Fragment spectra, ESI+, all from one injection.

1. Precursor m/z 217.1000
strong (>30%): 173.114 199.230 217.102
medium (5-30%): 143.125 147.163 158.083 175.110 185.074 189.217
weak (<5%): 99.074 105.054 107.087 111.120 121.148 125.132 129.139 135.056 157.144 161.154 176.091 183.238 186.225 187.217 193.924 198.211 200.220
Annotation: Ion formula probably C9H17N2O2S+. Another ion of the same compound would help confirm this. Elutes at 2.8 min.

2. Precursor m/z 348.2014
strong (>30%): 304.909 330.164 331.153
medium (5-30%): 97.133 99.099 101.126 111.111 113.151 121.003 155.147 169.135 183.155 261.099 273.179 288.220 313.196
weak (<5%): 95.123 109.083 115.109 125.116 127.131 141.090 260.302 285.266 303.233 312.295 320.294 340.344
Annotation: Ion formula probably C16H30NO7+. This scan alone may not settle the call. Much of the strong signal is not assigned to this ion. Elutes at 2.1 min.

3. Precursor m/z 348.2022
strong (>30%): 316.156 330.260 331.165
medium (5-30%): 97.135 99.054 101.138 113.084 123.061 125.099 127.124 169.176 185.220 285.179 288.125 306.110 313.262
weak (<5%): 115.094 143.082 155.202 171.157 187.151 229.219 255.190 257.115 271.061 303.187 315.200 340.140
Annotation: Ion formula probably C16H30NO7+. This scan alone may not settle the call. Elutes at 3.0 min.

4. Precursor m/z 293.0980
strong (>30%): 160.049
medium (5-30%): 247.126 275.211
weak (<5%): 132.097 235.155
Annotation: Ion formula probably C10H17N2O8+. This scan alone may not settle the call. Much of the strong signal is not assigned to this ion. Elutes at 2.2 min.

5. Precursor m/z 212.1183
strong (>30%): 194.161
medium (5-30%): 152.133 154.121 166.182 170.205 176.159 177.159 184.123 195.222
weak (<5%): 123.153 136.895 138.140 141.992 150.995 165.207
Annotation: Ion formula probably C13H14N3+. This scan alone may not settle the call. Elutes at 3.0 min.

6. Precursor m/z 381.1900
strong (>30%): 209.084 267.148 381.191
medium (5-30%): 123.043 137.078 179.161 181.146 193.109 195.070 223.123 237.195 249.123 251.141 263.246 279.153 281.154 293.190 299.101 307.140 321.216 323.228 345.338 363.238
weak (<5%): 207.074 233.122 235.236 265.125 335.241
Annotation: Ion formula probably C18H30NaO7+. This scan alone may not settle the call. Elutes at 2.8 min.

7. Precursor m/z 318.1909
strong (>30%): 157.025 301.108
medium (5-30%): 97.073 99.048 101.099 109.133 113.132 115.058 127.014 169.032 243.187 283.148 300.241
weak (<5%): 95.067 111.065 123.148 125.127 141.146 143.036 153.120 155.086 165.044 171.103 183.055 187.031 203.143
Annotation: Composition C15H28NO6+; not identified further. This scan alone may not settle the call. Much of the strong signal is not assigned to this ion. Elutes at 2.1 min.

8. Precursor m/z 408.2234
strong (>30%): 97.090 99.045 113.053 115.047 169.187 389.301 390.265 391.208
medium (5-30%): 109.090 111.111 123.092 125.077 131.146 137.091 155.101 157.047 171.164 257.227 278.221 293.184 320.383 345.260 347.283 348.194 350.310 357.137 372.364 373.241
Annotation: Fragments with one fitting formula: 123.092 C7H11N2+. No confident formula. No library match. Elutes at 3.0 min.

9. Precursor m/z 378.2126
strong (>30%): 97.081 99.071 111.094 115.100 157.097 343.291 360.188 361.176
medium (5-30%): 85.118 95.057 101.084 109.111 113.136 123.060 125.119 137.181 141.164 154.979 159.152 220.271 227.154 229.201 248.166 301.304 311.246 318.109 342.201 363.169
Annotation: Ion formula probably C17H32NO8+. This scan alone may not settle the call. Elutes at 3.3 min.

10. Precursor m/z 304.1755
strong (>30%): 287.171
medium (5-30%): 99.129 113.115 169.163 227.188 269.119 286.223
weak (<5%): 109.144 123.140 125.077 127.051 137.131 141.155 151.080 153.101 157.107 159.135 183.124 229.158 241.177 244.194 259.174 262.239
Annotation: Ion formula probably C14H26NO6+. This scan alone may not settle the call. Elutes at 3.1 min.

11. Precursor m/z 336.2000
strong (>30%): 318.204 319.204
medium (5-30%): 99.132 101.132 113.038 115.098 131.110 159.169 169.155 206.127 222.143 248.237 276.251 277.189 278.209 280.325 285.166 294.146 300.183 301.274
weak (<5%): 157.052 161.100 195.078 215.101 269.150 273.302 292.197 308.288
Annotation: Fragments with one fitting formula: 115.098 C4H11N4+, 113.038 C9H5+, 101.132 C7H17+. No confident formula. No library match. Elutes at 2.9 min.

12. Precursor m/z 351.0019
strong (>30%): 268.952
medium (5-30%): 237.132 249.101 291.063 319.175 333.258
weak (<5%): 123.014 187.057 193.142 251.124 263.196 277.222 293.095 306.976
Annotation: Reads as salt cluster ion (C8H12O8Na5+). This scan alone may not settle the call. (p = 0.95). Elutes at 2.7 min.

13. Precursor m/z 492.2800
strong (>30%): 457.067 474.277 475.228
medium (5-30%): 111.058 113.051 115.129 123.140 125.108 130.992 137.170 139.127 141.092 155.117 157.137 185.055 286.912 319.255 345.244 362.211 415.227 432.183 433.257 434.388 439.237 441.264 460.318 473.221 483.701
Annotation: Composition C23H42NO10+; not identified further. This scan alone may not settle the call. Elutes at 3.2 min.

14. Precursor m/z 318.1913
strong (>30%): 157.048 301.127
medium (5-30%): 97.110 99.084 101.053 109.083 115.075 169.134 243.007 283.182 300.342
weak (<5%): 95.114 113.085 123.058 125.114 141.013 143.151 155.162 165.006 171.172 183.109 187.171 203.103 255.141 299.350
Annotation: Composition C15H28NO6+; not identified further. This scan alone may not settle the call. Much of the strong signal is not assigned to this ion. Elutes at 2.9 min.

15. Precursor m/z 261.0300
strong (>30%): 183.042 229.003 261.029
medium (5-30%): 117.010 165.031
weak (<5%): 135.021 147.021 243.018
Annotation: Reads as metal adduct ion. (p = 0.72). Elutes at 2.4 min.

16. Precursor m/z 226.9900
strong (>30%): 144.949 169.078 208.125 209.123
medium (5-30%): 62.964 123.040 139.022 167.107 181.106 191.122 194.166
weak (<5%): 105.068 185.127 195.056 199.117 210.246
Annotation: Reads as inorganic or metal-containing ion. This scan alone may not settle the call. (p = 0.78). Elutes at 2.7 min.

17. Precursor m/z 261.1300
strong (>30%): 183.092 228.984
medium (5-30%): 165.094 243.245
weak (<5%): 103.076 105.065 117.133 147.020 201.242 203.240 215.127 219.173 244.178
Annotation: Ion formula probably C10H22NaO6+. Another ion of the same compound would help confirm this. Elutes at 2.6 min.

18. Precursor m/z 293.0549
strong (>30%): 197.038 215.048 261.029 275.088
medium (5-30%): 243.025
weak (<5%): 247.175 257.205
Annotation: Reads as inorganic or metal-containing ion. This scan alone may not settle the call. (p = 0.78). Elutes at 2.4 min.

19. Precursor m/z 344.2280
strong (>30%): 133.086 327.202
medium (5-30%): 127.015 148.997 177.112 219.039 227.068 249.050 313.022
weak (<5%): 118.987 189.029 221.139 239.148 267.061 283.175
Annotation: [M+NH4]+ of C14H30O8, probably heptaethylene glycol, OCCOCCOCCOCCOCCOCCOCCO. Class: Organooxygen compounds. This scan alone may not settle the call. (p = 0.87). Elutes at 2.5 min.
Ranked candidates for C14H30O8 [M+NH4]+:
heptaethylene glycol, OCCOCCOCCOCCOCCOCCOCCO 87%
none of these 13%
Peak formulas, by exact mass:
133.086 C6H13O3+ from *CCOCCOCCO
177.112 C8H17O4+ from *CCOCCOCCOCCO
239.148 C10H23O6+ from *OCCOCCOCCOCCOCCO
283.175 C12H27O7+ from *OCCOCCOCCOCCOCCOCCO
327.202 C14H31O8+ (NH3 lost)

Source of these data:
Sample origin: Homo sapiens
Acquired on: LTQ Velos ETD
Sample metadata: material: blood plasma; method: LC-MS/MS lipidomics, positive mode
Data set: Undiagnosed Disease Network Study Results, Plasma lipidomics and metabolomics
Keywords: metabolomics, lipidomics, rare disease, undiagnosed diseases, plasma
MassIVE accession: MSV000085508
